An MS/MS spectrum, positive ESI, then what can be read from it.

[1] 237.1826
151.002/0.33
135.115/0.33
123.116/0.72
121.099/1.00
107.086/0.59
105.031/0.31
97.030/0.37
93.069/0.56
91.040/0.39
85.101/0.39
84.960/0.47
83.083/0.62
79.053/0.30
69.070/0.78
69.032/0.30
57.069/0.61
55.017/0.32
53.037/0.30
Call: Fragments with one fitting formula: 123.116 C9H15+, 85.101 C6H13+, 69.070 C5H9+, 57.069 C4H9+, 55.017 C3H3O+. No formula scored well. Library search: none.

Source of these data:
Organism: Homo sapiens
Mass spectrometer: 6545 Q-TOF LC/MS
Dataset: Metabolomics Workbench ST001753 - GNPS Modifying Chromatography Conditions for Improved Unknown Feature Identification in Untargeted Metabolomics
Keywords: GNPS
Accession: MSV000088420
